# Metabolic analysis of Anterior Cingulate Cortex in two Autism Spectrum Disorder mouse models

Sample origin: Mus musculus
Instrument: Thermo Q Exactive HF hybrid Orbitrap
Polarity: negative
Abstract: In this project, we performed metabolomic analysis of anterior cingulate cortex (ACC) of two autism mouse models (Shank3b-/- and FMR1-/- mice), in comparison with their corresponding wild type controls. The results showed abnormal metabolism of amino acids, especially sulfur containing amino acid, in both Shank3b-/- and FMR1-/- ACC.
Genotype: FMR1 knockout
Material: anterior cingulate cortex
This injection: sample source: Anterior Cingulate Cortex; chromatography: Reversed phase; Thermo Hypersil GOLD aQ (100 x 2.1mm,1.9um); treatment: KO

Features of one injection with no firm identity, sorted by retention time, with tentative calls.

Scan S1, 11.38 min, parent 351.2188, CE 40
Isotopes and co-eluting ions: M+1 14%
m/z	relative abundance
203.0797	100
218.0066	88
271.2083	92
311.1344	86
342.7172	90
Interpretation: Best ion formula, uncertain: C20H31O5-. Some main peaks are unassigned, so the spectrum may be mixed.

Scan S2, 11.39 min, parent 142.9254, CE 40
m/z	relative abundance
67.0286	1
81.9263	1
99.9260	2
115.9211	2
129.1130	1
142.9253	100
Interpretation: Likely inorganic or metal-containing ion.

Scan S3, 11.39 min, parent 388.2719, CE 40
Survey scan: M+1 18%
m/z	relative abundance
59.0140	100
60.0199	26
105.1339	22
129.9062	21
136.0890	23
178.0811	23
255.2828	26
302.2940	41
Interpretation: Best ion formula, uncertain: C20H38NO6-. Some main peaks are unassigned, so the spectrum may be mixed.

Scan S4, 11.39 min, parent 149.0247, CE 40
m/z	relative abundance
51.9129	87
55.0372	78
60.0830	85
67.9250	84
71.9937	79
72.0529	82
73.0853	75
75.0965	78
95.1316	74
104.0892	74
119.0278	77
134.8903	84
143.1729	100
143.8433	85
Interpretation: The ion is C8H5O3-. Some main peaks are unassigned, so the spectrum may be mixed.

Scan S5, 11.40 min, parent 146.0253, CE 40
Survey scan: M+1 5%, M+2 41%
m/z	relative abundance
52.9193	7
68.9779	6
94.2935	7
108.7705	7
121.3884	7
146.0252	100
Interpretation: Best ion formula, uncertain: C8H4NO2-. This scan alone may not settle the call.

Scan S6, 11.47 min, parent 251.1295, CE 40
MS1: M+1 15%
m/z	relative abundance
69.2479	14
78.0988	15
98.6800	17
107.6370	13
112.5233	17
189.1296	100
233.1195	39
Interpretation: C14H19O4-; most likely C14H20O4 as [M-H]-. No structure assigned.
Annotated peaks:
- 189.1296: C13H17O- loss of CH2O3
- 233.1195: C14H17O3- loss of H2O

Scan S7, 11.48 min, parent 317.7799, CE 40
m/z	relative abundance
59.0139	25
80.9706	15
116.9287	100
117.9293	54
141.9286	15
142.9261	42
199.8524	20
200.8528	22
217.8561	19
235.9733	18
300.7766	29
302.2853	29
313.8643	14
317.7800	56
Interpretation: Likely inorganic or metal-containing ion. The spectrum may be mixed.

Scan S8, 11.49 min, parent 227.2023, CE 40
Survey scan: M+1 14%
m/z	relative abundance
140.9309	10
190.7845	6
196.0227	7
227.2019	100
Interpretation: The ion is C14H27O2-.

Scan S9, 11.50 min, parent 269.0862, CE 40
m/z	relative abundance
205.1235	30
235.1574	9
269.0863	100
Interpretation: Best ion formula, uncertain: C13H17O4S-. This scan alone may not settle the call. The spectrum may be mixed.
Annotated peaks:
- 205.1235: C13H17O2- loss of O2S
- 269.0863: precursor

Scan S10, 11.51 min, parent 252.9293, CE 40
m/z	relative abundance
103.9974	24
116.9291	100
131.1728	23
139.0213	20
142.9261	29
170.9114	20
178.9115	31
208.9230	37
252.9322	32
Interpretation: Likely inorganic or metal-containing ion. The spectrum may be mixed.

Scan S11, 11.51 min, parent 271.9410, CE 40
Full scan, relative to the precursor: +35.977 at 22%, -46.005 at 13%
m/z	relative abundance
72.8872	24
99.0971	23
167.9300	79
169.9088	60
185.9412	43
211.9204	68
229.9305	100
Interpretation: Likely inorganic or metal-containing ion.

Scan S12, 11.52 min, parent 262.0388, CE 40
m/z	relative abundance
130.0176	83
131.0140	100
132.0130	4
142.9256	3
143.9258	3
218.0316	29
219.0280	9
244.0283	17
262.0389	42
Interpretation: Likely metal adduct ion.

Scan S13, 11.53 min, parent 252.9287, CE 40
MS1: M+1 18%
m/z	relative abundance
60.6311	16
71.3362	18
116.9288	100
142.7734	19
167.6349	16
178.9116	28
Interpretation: Likely inorganic or metal-containing ion. This scan alone may not settle the call.

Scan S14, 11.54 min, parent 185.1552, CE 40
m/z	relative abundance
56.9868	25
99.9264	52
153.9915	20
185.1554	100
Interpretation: The ion is C11H21O2-.

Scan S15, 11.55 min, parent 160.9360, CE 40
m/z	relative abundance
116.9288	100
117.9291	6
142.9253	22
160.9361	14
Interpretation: Likely inorganic or metal-containing ion.

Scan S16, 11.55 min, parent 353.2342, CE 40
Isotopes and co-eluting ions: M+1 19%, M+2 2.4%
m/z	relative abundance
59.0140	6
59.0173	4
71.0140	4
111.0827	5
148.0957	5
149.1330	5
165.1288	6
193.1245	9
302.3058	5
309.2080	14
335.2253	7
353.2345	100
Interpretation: C20H33O5-; most likely C20H34O5 as [M-H]-. No structure assigned.
Annotated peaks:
- 59.0140: C2H3O2-
- 71.0140: C3H3O2-
- 111.0827: C7H11O-
- 165.1288: C11H17O- loss of C9H16O4
- 193.1245: C12H17O2- loss of C8H16O3
- 309.2080: C18H29O4- loss of C2H4O
- 353.2345: precursor
Chance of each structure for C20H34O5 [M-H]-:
- CCC(O)C=CC1C(O)CC(O)C1CC=CCCCCCCC(=O)O 17%
- CCC(O)C=CC1C(O)CC(O)C1CC=CCCCC(=O)OC(C)C 5%
- 11-epi-8-F2t-IsoP, CCCCCC1C(O)CC(O)C1C=CC(O)CC=CCCCC(=O)O 5%
- CCC(O)CCC1C(O)CC(O)C1C=CCCC=CCCCC(=O)O 3%
- 5-F2c-IsoP, CCCCCC=CCC1C(O)CC(O)C1C=CC(O)CCCC(=O)O 3%
- not listed 67%

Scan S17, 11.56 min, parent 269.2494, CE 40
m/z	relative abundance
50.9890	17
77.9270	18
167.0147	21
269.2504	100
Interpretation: The ion is C17H33O2-. The spectrum may be mixed.

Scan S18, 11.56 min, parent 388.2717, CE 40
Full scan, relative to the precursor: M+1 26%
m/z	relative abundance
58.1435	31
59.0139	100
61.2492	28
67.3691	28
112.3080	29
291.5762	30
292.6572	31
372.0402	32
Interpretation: The ion is C20H38NO6-. This scan alone may not settle the call. Some main peaks are unassigned, so the spectrum may be mixed.

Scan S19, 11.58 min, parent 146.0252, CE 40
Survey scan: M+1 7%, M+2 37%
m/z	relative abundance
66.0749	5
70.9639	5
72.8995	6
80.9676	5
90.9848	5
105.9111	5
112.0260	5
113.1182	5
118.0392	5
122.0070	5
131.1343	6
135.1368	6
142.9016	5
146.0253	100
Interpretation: Best ion formula, uncertain: C8H4NO2-.

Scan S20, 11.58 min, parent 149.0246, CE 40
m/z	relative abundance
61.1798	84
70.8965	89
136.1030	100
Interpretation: Best ion formula, uncertain: C8H5O3-. This scan alone may not settle the call. Some main peaks are unassigned, so the spectrum may be mixed.

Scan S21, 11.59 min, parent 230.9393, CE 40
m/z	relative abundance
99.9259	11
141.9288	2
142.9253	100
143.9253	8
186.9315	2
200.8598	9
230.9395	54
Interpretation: Likely inorganic or metal-containing ion.

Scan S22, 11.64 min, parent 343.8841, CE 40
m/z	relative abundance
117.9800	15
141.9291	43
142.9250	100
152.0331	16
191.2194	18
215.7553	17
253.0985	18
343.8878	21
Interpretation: Likely inorganic or metal-containing ion.

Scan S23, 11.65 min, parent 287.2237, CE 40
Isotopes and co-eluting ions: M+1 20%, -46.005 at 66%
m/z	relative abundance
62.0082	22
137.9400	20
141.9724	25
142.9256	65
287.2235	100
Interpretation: Best ion formula, uncertain: C16H31O4-.

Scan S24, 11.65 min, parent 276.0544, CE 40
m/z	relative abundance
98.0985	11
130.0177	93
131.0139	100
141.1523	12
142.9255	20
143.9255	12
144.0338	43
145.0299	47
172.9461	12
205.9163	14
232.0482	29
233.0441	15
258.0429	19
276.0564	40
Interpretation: Neutral losses: H2O to 258.0429. Ranked ion formulas (unconfirmed): C13H11ClN3O2- (48% of fragment height). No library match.

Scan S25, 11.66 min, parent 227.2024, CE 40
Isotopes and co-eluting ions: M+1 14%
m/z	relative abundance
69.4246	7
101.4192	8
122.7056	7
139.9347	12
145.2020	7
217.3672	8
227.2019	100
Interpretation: The ion is C14H27O2-. This scan alone may not settle the call.

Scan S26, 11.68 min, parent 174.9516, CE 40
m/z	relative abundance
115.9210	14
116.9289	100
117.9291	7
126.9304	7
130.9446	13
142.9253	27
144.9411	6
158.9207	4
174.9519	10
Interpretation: Likely inorganic or metal-containing ion.

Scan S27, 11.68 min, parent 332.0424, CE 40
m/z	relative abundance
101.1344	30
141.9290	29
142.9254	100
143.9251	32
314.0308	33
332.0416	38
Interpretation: Likely inorganic or metal-containing ion.

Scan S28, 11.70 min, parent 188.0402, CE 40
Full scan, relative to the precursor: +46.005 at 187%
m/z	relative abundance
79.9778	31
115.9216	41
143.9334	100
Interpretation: Likely inorganic or metal-containing ion. This scan alone may not settle the call.

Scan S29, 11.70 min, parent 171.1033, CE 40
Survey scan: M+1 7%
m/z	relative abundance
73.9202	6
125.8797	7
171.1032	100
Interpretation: Best ion formula, uncertain: C9H15O3-. This scan alone may not settle the call.
